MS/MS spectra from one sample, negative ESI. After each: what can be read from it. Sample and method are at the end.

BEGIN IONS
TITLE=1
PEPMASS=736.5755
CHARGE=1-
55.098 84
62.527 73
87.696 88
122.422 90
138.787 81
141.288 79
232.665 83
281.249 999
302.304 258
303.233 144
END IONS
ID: Ion formula probably C43H78NO8-. This scan alone may not settle the call. Elutes at 15.7 min. Energy setting: 40.
Fragment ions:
- 303.233 C20H31O2-
- 281.249 C18H33O2-

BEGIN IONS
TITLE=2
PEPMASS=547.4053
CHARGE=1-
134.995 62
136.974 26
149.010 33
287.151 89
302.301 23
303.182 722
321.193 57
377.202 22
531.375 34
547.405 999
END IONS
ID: Formula candidates: C30H59O6S- 0.82. Assuming C30H59O6S-: fragment formulas: 531.375 C29H55O6S-, 303.182 C15H27O6-, 287.151 C14H23O6-, 149.010 C4H5O6-, 134.995 C3H3O6-. Elutes at 15.7 min. Energy setting: 40.

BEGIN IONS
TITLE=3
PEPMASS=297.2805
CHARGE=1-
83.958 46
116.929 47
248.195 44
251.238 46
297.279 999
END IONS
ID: Ion formula probably C19H37O2-. Elutes at 15.8 min. Energy setting: 40.

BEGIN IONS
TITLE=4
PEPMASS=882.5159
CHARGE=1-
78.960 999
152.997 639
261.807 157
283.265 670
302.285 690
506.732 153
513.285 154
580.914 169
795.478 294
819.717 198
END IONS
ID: Ion formula probably C46H77NO13P-. This scan alone may not settle the call. Elutes at 15.8 min. Energy setting: 40.
Fragment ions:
- 513.285 C23H46O10P-
- 283.265 C18H35O2-
- 152.997 C3H6O5P-
- 78.960 O3P-

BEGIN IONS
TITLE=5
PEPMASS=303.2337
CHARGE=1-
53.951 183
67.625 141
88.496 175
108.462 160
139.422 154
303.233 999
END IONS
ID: The ion is C20H31O2-. This scan alone may not settle the call. Elutes at 15.8 min. Energy setting: 40.

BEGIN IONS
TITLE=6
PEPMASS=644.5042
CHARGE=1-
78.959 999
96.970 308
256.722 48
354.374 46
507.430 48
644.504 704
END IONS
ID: Likely the lipid CerP 36:1;O2 (C36H72NO6P, [M-H]-). Elutes at 15.8 min. Energy setting: 40.
Fragment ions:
- 644.504 C36H71NO6P- (precursor)
- 96.970 H2O4P-
- 78.959 O3P-

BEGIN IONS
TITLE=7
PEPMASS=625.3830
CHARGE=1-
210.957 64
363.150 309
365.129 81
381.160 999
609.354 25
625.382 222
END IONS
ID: Formula candidates: C31H61O8S2- 0.20. Elutes at 15.8 min. Energy setting: 40.

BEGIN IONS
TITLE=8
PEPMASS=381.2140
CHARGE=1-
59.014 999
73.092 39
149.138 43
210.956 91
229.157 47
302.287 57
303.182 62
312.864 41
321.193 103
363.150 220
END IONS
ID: Precursor loses C2H4O2 to 321.193. Formula candidates: C17H33O9- 0.77. Assuming C17H33O9-: main product ions: 321.193 C15H29O7-, 303.182 C15H27O6-, 59.014 C2H3O2-. Elutes at 15.8 min. Energy setting: 40.

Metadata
Source: Mus musculus
Acquired on: Thermo Q Exactive HF hybrid Orbitrap
Material: anterior cingulate cortex
Strain: FVB129 (wild-type control for FMR1)
Genotype: wild type
This injection: sample source: Anterior Cingulate Cortex; chromatography: Reversed phase; Thermo Hypersil GOLD aQ (100 x 2.1mm,1.9um); treatment: WT
Project: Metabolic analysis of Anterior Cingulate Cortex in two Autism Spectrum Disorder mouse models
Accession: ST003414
